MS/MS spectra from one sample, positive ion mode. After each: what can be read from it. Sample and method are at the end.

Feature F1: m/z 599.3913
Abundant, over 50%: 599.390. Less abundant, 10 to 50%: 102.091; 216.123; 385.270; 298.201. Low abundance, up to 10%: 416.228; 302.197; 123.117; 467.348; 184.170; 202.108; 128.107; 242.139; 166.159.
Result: Formula candidates: C31H55N2O9+ 0.22. Neutral losses: C5H8O4 to 467.348. Low-mass fragments fit 128.107 C7H14NO+, 123.117 C9H15+, 102.091 C5H12NO+. It comes off at 533 s.

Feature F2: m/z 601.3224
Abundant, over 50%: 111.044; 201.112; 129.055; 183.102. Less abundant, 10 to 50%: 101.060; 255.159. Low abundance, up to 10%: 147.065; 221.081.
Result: Fragments: 201.112 C10H17O4+, 129.055 C6H9O3+, 111.044 C6H7O2+. Likely (AA-BD)3 cyclic, O=C1CCCCC(=O)OCCCCOC(=O)CCCCC(=O)OCCCCOC(=O)CCCCC(=O)OCCCCO1 (C30H48O12, [M+H]+). Likely class: Carboxylic acids and derivatives. Estimated probability 0.81. It comes off at 552 s.
Chance of each structure for C30H48O12 [M+H]+: (AA-BD)3 cyclic, O=C1CCCCC(=O)OCCCCOC(=O)CCCCC(=O)OCCCCOC(=O)CCCCC(=O)OCCCCO1, p=0.81 | something else, p=0.19

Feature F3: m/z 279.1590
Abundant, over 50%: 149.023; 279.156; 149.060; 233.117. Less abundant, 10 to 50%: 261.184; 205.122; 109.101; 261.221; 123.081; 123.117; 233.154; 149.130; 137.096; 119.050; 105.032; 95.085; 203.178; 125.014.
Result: Fragment formulas: 149.060 C9H9O2+, 149.023 C8H5O3+. Ion C16H23O4+, likely [M+H]+ of C16H22O4; structure open. Likely class: Benzene and substituted derivatives. Estimated probability 0.83. It comes off at 571 s.

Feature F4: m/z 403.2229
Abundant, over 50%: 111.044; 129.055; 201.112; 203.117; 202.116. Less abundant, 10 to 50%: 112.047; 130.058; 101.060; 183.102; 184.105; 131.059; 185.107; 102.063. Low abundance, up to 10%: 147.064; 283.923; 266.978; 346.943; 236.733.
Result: Ion formula C20H33O8+; adduct and structure open. What was isolated is the M+2 isotope of that ion. Estimated probability 0.90. It comes off at 440 s.

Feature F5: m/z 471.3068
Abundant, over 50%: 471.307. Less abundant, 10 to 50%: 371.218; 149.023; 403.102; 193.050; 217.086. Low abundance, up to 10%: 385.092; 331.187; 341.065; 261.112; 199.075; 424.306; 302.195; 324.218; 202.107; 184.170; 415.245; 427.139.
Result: Tentative composition C24H43N2O7+. A better scan would help confirm this. Estimated probability 0.74. It comes off at 536 s.

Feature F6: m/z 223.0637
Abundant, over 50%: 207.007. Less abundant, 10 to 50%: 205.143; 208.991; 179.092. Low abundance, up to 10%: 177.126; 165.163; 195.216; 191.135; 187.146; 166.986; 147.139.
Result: Reads as siloxane background ion. A better scan would help confirm this. Estimated probability 0.93. It comes off at 460 s.

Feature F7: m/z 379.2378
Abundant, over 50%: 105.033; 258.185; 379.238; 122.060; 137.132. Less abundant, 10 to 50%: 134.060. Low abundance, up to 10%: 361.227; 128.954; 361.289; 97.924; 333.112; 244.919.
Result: Main product ions: 361.227 C24H29N2O+, 258.185 C17H24NO+, 137.132 C10H17+, 134.060 C8H8NO+, 122.060 C7H8NO+, 105.033 C7H5O+. [M+H]+ of C24H30N2O2; best candidate, uncertain: N-[(5-benzamido-1,3,3-trimethylcyclohexyl)methyl]benzamide, CC1(C)CC(NC(=O)c2ccccc2)CC(C)(CNC(=O)c2ccccc2)C1. Likely class: Benzene and substituted derivatives. Estimated probability 0.61. It comes off at 570 s.
Chance of each structure for C24H30N2O2 [M+H]+: N-[(5-benzamido-1,3,3-trimethylcyclohexyl)methyl]benzamide, CC1(C)CC(NC(=O)c2ccccc2)CC(C)(CNC(=O)c2ccccc2)C1, p=0.61 | N-[4-(2-benzamidopropan-2-yl)-1-methylcyclohexyl]benzamide, CC1(NC(=O)c2ccccc2)CCC(C(C)(C)NC(=O)c2ccccc2)CC1, p=0.04 | something else, p=0.35

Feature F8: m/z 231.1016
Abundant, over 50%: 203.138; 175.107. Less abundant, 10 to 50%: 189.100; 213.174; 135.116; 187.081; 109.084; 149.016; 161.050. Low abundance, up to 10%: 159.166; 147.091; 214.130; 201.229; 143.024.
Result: Ion formula C14H15O3+; adduct and structure open. A better scan would help confirm this. Much of the strong signal is not assigned to this ion. It comes off at 442 s.

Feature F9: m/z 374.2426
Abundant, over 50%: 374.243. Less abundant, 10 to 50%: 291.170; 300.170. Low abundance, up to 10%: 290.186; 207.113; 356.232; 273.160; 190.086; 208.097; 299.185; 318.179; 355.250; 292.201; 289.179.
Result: Fragment formulas: 300.170 C17H22N3O2+, 291.170 C16H23N2O3+, 290.186 C16H24N3O2+. Ion C21H32N3O3+, likely [M+H]+ of C21H31N3O3; structure open. Estimated probability 0.86. It comes off at 372 s.

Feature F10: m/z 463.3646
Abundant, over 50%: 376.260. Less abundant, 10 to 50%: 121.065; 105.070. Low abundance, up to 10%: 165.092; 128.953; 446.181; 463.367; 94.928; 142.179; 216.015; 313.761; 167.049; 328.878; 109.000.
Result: Formula candidates: C26H47N4O3+ 0.11. Low-mass fragments fit 121.065 C8H9O+, 105.070 C8H9+. It comes off at 532 s.

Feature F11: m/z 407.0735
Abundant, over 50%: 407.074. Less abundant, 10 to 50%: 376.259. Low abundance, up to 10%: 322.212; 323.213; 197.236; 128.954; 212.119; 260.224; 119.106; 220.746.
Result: Tentative composition C20H16NaO8+. Another ion of the same compound would help confirm this. It comes off at 510 s.

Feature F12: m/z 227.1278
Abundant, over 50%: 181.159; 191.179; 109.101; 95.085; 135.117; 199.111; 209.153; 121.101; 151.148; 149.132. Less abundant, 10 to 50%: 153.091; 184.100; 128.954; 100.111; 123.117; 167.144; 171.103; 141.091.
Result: Tentative composition C12H19O4+. A better scan would help confirm this. It comes off at 518 s.

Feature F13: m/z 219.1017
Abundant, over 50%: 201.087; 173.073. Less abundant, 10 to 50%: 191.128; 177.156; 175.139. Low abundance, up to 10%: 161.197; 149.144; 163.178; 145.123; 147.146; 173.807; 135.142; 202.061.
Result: Ion formula C13H15O3+; adduct and structure open. A better scan would help confirm this. Much of the strong signal is not assigned to this ion. It comes off at 386 s.

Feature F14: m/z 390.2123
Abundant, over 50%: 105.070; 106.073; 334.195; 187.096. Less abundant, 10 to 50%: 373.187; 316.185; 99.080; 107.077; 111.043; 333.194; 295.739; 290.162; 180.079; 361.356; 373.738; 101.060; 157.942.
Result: Tentative composition C18H32NO8+. Another ion of the same compound would help confirm this. It comes off at 408 s.

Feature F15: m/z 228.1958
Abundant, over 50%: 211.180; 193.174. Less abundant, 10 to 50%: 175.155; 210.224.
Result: Tentative composition C13H26NO2+. A better scan would help confirm this. Much of the strong signal is not assigned to this ion. It comes off at 421 s.

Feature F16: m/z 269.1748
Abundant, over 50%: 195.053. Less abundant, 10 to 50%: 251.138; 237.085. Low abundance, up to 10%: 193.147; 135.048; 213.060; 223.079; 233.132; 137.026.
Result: Ion formula C15H25O4+; adduct and structure open. A better scan would help confirm this. Much of the strong signal is not assigned to this ion. It comes off at 545 s.

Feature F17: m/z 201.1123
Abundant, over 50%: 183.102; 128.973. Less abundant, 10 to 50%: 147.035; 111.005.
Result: Tentative composition C10H17O4+. Much of the strong signal is not assigned to this ion. It comes off at 451 s.

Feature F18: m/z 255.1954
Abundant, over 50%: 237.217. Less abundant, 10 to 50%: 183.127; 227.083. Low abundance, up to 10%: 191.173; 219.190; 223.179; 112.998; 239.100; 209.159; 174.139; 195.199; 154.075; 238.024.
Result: Ion formula C15H27O3+; adduct and structure open. A better scan would help confirm this. Much of the strong signal is not assigned to this ion. It comes off at 447 s.

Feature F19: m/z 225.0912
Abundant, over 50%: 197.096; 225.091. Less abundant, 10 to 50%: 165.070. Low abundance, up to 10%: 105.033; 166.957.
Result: [M+H-H2O]+ of C15H14O3; best candidate, uncertain: methyl 2-hydroxy-2,2-diphenylacetate, COC(=O)C(O)(c1ccccc1)c1ccccc1. Estimated probability 0.51. It comes off at 540 s.
Chance of each structure for C15H14O3 [M+H-H2O]+: methyl 2-hydroxy-2,2-diphenylacetate, COC(=O)C(O)(c1ccccc1)c1ccccc1, p=0.51 | something else, p=0.49

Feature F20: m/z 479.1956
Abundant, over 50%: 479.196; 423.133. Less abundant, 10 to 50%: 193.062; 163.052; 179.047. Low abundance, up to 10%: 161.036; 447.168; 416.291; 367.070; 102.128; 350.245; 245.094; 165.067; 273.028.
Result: Main product ions: 447.168 C20H33O7P2+, 423.133 C17H29O8P2+, 193.062 C7H14O4P+, 179.047 C6H12O4P+, 163.052 C6H12O3P+, 161.036 C6H10O3P+. Tentative composition C21H37O8P2+. Estimated probability 0.63. It comes off at 577 s.

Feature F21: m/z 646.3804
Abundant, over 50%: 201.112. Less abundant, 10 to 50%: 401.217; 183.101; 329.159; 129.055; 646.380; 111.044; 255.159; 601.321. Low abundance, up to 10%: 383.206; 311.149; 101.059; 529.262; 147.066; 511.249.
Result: Assigned ions: 401.217 C20H33O8+, 201.112 C10H17O4+. Tentative composition C32H56NO12+. Estimated probability 0.65. It comes off at 553 s.
Chance of each structure for C32H52O12 [M+NH4]+: O=C1CCCCCCC(=O)OCCCCOC(=O)CCCCC(=O)OCCCCOC(=O)CCCCC(=O)OCCCCO1 (in silico), p=0.10 | something else, p=0.90

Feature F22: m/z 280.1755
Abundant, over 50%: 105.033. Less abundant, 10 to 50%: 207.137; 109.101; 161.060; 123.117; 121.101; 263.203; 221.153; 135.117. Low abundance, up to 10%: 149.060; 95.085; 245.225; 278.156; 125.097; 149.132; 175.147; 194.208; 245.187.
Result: Ion C12H26NO6+, likely [M+NH4]+ of C12H22O6; structure open. Another ion of the same compound would help confirm this. Estimated probability 0.75. It comes off at 580 s.

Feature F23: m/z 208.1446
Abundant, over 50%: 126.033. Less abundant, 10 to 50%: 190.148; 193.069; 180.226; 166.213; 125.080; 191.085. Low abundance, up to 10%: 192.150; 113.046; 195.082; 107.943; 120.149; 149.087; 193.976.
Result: Ion formula C11H18N3O+; adduct and structure open. A better scan would help confirm this. Much of the strong signal is not assigned to this ion. It comes off at 507 s.

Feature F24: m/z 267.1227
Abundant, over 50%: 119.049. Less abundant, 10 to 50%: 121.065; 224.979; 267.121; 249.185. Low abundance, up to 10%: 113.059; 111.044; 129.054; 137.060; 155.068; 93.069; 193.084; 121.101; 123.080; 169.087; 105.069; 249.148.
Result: Fragments: 121.065 C8H9O+, 119.049 C8H7O+, 113.059 C6H9O2+. Tentative composition C14H19O5+. Estimated probability 0.59. It comes off at 430 s.

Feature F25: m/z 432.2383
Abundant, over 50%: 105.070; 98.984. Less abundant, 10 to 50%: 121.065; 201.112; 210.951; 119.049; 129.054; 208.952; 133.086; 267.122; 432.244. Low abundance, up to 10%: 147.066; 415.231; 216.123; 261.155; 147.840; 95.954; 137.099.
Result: Tentative composition C25H30N5O2+. It comes off at 525 s.

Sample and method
Organism: Homo sapiens
MS platform: LTQ Orbitrap Velos
Method: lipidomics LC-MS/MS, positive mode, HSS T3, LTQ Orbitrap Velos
Material: primary lung fibroblasts
Time: 48 h
Treatment: icMERS-CoV infection
Project: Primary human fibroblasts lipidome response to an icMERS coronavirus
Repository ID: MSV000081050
